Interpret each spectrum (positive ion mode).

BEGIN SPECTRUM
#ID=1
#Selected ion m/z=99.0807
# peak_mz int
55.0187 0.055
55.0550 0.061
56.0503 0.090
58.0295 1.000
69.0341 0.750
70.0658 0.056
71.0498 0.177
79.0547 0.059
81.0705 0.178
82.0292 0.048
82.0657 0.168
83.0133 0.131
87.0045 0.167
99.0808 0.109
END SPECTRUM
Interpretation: Tentative composition C6H11O+. The spectrum may be mixed. Eluted at 162 s. Collision energy 30.

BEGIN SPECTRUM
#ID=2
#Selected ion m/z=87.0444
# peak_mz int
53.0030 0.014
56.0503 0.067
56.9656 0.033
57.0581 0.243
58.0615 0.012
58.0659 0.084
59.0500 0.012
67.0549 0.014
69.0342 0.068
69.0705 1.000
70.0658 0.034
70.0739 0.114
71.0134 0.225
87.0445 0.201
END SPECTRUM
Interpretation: By mass alone: 71.0134 C3H3O2+, 69.0342 C4H5O+. The spectrum may be mixed. Eluted at 162 s. Collision energy 30.

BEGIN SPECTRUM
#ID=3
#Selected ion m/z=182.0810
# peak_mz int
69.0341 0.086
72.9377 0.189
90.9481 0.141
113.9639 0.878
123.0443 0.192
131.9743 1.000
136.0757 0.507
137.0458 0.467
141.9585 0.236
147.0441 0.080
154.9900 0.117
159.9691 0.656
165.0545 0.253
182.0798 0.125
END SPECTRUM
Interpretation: Composition C9H12NO3+; not identified further. Some main peaks are unassigned, so the spectrum may be mixed. The spectrum may be mixed. Eluted at 163 s. Collision energy 30.

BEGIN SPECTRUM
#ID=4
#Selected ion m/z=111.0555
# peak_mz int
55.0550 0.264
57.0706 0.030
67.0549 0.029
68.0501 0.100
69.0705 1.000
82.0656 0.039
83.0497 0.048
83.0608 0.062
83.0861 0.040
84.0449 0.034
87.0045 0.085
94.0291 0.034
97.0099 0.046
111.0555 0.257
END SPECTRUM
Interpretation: Tentative composition C5H7N2O+. The call may need more than this one scan. Some main peaks are unassigned, so the spectrum may be mixed. The spectrum may be mixed. Eluted at 163 s. Collision energy 30.

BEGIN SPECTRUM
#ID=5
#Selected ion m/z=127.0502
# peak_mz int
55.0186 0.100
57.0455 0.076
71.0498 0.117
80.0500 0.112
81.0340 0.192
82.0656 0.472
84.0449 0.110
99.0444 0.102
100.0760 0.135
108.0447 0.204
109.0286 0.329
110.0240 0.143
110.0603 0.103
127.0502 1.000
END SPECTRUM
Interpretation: Likely formula C5H6N2O2 ([M+H]+, ion C5H7N2O2+). The spectrum may be mixed. Eluted at 163 s. Collision energy 30.

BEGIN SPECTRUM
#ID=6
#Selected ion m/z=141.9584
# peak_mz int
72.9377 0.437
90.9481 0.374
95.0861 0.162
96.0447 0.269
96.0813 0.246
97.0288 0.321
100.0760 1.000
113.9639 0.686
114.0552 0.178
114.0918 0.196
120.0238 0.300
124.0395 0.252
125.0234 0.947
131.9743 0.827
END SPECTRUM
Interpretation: Losses from the precursor: CO to 113.9639. Eluted at 164 s. Collision energy 30.

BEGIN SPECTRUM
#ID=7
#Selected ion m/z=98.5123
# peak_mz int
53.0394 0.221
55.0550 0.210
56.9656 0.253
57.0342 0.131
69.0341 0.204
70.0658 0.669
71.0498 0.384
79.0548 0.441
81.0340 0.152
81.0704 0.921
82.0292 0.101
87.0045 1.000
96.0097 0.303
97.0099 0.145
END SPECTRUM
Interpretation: No annotation. The spectrum may be mixed. Eluted at 164 s. Collision energy 30.

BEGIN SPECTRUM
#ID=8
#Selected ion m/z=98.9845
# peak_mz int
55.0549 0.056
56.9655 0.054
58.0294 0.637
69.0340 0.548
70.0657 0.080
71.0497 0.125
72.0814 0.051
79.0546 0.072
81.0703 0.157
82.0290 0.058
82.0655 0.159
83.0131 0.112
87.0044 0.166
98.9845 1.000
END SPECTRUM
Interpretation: No confident match or formula. The spectrum may be mixed. Eluted at 164 s. Collision energy 30.

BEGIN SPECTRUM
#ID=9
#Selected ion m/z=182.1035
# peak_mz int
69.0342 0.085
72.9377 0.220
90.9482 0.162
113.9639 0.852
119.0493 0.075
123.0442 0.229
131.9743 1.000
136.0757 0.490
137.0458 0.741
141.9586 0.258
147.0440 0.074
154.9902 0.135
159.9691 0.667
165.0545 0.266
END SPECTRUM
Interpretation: Losses from the precursor: C2H7N to 137.0458. By mass alone: 137.0458 C5H5N4O+, 136.0757 C8H10NO+, 123.0442 C7H7O2+. Possible markers: 136.0757 (tyrosine immonium). The spectrum may be mixed. Eluted at 164 s. Collision energy 30.

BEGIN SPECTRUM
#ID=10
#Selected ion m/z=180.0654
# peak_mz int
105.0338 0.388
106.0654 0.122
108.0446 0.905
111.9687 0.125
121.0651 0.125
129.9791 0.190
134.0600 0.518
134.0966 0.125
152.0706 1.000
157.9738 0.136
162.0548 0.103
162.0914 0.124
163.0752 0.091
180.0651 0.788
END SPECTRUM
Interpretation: Likely formula C9H9NO3 ([M+H]+, ion C9H10NO3+). Eluted at 164 s. Collision energy 30.
Ranked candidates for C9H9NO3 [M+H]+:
- Hippuric acid, O=C(O)CNC(=O)c1ccccc1 11%
- CC1C(=O)OCc2ccc(C=O)n21 10%
- N-(3,4-dihydroxyphenyl)prop-2-enamide, C=CC(=O)Nc1ccc(O)c(O)c1 4%
- something else 75%
Fragment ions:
- 105.0338: C7H5O+ (loss of C2H5NO2)
- 106.0654: C7H8N+ (loss of C2H2O3)
- 108.0446: C6H6NO+ (loss of C3H4O2)
- 121.0651: C8H9O+ (loss of CHNO2)
- 134.0600: C8H8NO+ (loss of CH2O2)
- 152.0706: C8H10NO2+ (loss of CO)
- 162.0548: C9H8NO2+ (loss of H2O)
- 180.0651: precursor

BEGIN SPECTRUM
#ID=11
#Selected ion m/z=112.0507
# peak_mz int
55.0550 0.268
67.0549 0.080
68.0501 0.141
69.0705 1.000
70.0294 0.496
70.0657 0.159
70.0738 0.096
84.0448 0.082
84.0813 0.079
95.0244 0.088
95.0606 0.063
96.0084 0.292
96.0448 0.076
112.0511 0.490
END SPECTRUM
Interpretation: Composition C4H6N3O+; not identified further. A better scan would help confirm this. The spectrum may be mixed. Eluted at 164 s. Collision energy 30.

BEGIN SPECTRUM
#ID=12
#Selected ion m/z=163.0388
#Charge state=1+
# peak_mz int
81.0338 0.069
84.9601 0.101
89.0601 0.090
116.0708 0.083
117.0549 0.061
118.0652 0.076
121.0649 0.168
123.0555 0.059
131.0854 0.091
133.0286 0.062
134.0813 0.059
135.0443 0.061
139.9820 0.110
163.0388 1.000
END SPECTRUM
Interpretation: Losses from the precursor: CO to 135.0443, CH2O to 133.0286. By mass alone: 116.0708 C5H10NO2+, 89.0601 C4H9O2+, 81.0338 C5H5O+. Possible markers: 89.0601 (polyethylene glycol unit). The spectrum may be mixed. Eluted at 165 s. Collision energy 30.

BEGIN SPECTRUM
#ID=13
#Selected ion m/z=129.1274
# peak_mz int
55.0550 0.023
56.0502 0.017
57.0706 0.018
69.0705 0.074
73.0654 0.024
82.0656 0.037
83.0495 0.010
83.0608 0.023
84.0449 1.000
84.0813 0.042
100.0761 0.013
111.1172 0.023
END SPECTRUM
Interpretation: Tentative composition C8H17O+. This ion alone may not settle the call. Some main peaks are unassigned, so the spectrum may be mixed. The spectrum may be mixed. Eluted at 165 s. Collision energy 30.

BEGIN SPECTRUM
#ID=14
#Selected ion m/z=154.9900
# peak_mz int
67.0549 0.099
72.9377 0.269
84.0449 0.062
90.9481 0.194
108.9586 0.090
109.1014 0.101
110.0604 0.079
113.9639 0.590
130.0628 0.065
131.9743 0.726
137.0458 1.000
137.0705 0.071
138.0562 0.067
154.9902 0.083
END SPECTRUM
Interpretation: Probably not a sample metabolite as such: iron adduct ion, FeC4H7N2O+. Eluted at 165 s. Collision energy 30.

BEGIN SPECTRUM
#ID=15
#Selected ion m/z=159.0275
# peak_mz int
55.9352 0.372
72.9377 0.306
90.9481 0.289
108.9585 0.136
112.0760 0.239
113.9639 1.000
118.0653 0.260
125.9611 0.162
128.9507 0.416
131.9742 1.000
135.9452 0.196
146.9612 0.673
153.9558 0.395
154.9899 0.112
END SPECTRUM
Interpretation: Reads as inorganic or metal-containing ion. The spectrum may be mixed. Eluted at 165 s. Collision energy 30.

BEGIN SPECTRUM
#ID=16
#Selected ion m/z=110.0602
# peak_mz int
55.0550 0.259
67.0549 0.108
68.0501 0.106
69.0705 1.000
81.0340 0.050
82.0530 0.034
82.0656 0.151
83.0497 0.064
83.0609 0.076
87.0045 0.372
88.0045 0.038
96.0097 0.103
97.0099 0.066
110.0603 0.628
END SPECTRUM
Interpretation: Tentative composition C6H8NO+. May be an in-source fragment. Some main peaks are unassigned, so the spectrum may be mixed. Eluted at 166 s. Collision energy 30.

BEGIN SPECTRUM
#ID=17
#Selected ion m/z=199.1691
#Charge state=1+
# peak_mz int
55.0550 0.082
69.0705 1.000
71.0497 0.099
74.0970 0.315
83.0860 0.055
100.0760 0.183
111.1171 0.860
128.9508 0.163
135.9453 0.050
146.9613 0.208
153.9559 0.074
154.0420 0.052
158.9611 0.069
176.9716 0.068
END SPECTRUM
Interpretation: Composition C12H23O2+; not identified further. A better scan would help confirm this. Eluted at 166 s. Collision energy 30.
Fragment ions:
- 55.0550: C4H7+ (loss of C8H16O2)
- 69.0705: C5H9+ (loss of C7H14O2)
- 71.0497: C4H7O+ (loss of C8H16O)
- 83.0860: C6H11+ (loss of C6H12O2)
- 111.1171: C8H15+ (loss of C4H8O2)

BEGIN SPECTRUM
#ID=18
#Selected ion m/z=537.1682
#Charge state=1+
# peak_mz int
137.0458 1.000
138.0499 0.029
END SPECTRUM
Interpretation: Tentative composition C20H25N8O10+. Eluted at 166 s. Collision energy 30.
Ranked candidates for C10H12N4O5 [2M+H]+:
- Inosine, O=c1nc[nH]c2c1ncn2C1OC(CO)C(O)C1O 30%
- something else 70%
Fragment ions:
- 137.0458: C5H5N4O+

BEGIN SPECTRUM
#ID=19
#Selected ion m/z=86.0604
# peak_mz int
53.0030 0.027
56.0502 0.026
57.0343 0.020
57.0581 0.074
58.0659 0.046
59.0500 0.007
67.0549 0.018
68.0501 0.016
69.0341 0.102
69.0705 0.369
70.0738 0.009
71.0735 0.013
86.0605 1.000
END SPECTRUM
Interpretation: By mass alone: 69.0341 C4H5O+. The spectrum may be mixed. Eluted at 167 s. Collision energy 30.

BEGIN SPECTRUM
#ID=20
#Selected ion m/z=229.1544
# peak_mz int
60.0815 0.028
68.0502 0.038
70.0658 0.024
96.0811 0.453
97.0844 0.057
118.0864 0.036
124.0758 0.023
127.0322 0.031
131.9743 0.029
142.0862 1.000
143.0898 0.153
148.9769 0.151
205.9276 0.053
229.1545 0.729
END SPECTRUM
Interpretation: [M]+ of C11H21N2O3; best candidate, uncertain: Tmap, CC(C(=O)N1CCCC1C(=O)[O-])[N+](C)(C)C. Eluted at 167 s. Collision energy 30.
Ranked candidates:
- Tmap, CC(C(=O)N1CCCC1C(=O)[O-])[N+](C)(C)C as [M]+ 65%
- C[N+](C)(C)CCC(=O)N1CCCC1C(=O)O as [M]+ (in silico) 3%
- something else 32%
Fragment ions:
- 96.0811: C6H10N+ (loss of C5H11NO3)
- 142.0862: C7H12NO2+ (loss of C4H9NO)
- 229.1545: precursor

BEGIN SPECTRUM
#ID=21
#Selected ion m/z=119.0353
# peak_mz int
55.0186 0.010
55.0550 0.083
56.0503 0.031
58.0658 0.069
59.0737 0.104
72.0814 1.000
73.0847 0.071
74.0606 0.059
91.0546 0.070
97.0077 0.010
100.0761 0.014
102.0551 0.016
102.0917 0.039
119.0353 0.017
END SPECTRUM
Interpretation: Not annotated. The spectrum may be mixed. Eluted at 167 s. Collision energy 30.

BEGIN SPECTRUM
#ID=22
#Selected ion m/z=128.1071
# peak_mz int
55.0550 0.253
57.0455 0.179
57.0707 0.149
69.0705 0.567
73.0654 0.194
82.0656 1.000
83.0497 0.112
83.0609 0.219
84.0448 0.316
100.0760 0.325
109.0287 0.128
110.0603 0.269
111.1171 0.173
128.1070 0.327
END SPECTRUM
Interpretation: Likely formula C7H13NO ([M+H]+, ion C7H14NO+). The spectrum may be mixed. Eluted at 167 s. Collision energy 30.
Fragment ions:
- 55.0550: C4H7+ (loss of C3H7NO)
- 57.0707: C4H9+ (loss of C3H5NO)
- 69.0705: C5H9+ (loss of C2H5NO)
- 73.0654: C4H9O+ (loss of C3H5N)
- 82.0656: C5H8N+ (loss of C2H6O)
- 83.0497: C5H7O+ (loss of C2H7N)
- 84.0448: C4H6NO+ (loss of C3H8)
- 100.0760: C5H10NO+ (loss of C2H4)
- 128.1070: precursor

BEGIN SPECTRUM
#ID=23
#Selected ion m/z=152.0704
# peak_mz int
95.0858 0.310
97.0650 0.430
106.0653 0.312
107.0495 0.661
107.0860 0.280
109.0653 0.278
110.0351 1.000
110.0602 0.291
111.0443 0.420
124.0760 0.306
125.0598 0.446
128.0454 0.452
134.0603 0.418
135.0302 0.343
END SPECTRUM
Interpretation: Composition C8H10NO2+; not identified further. The spectrum may be mixed. Eluted at 167 s. Collision energy 30.
Fragment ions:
- 97.0650: C6H9O+ (loss of C2HNO)
- 106.0653: C7H8N+ (loss of CH2O2)
- 107.0495: C7H7O+ (loss of CH3NO)
- 109.0653: C7H9O+ (loss of HNCO)
- 110.0602: C6H8NO+ (loss of C2H2O)
- 111.0443: C6H7O2+ (loss of C2H3N)
- 124.0760: C7H10NO+ (loss of CO)
- 125.0598: C7H9O2+ (loss of HCN)
- 134.0603: C8H8NO+ (loss of H2O)

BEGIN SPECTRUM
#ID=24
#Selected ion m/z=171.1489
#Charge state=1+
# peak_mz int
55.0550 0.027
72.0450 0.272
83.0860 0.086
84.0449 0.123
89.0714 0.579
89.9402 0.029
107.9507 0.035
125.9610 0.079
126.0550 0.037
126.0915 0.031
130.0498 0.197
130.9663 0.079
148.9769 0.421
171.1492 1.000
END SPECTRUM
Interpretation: Tentative composition C9H19N2O+. Eluted at 168 s. Collision energy 30.
Ranked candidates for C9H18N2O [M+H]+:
- 3-Cyclohexyl-1,1-dimethylurea, CN(C)C(=O)NC1CCCCC1 40%
- something else 60%
Fragment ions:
- 55.0550: C4H7+ (loss of C5H12N2O)
- 72.0450: C3H6NO+ (loss of C6H13N)
- 83.0860: C6H11+ (loss of C3H8N2O)
- 84.0449: C4H6NO+ (loss of C5H13N)
- 89.0714: C3H9N2O+ (loss of C6H10)
- 126.0915: C7H12NO+ (loss of C2H7N)
- 171.1492: precursor

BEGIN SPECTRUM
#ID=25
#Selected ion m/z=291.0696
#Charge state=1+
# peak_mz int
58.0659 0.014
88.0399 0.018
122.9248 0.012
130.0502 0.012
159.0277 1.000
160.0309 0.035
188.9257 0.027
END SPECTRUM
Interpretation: Likely Inosine, O=c1nc[nH]c2c1ncn2C1OC(CO)C(O)C1O (C10H12N4O5, [M+Na]+). Likely class: Purine nucleosides. This ion alone may not settle the call. Eluted at 168 s. Collision energy 30.
Fragment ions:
- 159.0277: C5H4N4NaO+ (loss of C5H8O4)

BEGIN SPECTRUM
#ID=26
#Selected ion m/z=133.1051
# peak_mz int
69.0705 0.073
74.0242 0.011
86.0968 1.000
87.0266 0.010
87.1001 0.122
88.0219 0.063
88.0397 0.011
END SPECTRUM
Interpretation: Likely Isoleucine, CCC(C)C(N)C(=O)O or a close isomer (C6H13NO2, [M+H]+). Likely class: Carboxylic acids and derivatives. What was isolated is the M+1 isotope of that ion. The spectrum may be mixed. Eluted at 168 s. Collision energy 30.

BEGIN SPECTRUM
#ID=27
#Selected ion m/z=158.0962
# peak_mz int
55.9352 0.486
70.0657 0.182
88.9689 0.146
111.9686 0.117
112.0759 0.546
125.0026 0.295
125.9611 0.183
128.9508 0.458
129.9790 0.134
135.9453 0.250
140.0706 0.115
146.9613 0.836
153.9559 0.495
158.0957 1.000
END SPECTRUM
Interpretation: By mass alone: 70.0657 C4H8N+. Possible markers: 70.0657 (proline immonium). The spectrum may be mixed. Eluted at 168 s. Collision energy 30.

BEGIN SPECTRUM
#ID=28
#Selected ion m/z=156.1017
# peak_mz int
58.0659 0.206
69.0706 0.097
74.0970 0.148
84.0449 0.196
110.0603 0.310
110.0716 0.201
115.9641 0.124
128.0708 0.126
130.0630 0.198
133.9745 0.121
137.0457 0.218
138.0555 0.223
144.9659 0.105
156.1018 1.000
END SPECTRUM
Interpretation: Tentative composition C8H14NO2+. The spectrum may be mixed. Eluted at 168 s. Collision energy 30.
Fragment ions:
- 58.0659: C3H8N+ (loss of C5H6O2)
- 69.0706: C5H9+ (loss of C3H5NO2)
- 74.0970: C4H12N+ (loss of C4H2O2)
- 84.0449: C4H6NO+ (loss of C4H8O)
- 110.0603: C6H8NO+ (loss of C2H6O)
- 128.0708: C6H10NO2+ (loss of C2H4)
- 156.1018: precursor

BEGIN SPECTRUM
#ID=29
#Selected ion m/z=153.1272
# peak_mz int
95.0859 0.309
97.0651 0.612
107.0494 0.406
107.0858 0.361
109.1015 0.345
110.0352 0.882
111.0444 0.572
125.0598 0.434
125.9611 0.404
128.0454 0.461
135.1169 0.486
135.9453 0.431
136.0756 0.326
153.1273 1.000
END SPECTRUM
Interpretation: Composition C10H17O+; not identified further. The spectrum may be mixed. Eluted at 168 s. Collision energy 30.

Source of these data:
Source: Mus musculus
Instrument: Thermo Q Exactive Orbitrap
Treatment: sham surgery
Time: day 21 after surgery
Method: positive mode
Strain: C57BL/6
Material: kidney
Data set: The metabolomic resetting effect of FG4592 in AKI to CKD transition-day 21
